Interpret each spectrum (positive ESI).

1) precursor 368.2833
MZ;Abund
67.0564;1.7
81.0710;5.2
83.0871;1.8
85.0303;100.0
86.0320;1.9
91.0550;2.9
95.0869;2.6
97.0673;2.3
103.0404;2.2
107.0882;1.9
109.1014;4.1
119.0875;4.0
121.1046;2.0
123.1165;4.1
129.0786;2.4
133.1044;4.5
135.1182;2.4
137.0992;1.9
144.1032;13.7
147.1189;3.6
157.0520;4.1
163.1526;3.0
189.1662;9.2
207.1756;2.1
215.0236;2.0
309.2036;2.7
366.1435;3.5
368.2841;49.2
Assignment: The ion is C21H38NO4+. Much of the strong signal is not assigned to this ion. Elutes at 5.7 min.

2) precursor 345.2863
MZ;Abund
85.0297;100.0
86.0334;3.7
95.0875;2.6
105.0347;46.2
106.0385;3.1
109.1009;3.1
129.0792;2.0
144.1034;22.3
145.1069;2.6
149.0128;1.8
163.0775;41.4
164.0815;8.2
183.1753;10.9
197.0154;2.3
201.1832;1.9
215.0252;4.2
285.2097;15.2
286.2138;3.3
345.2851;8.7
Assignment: Best ion formula, uncertain: C19H38NO4+. What was isolated is the M+1 isotope of that ion. Elutes at 5.7 min.

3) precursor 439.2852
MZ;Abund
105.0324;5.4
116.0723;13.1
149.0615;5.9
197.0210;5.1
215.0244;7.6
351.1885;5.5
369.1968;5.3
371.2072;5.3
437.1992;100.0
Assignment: Best ion formula, uncertain: C23H39N2O6+. A better scan would help confirm this. Much of the strong signal is not assigned to this ion. Elutes at 5.8 min.

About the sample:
Species: Homo sapiens
Acquired on: maXis
Preparation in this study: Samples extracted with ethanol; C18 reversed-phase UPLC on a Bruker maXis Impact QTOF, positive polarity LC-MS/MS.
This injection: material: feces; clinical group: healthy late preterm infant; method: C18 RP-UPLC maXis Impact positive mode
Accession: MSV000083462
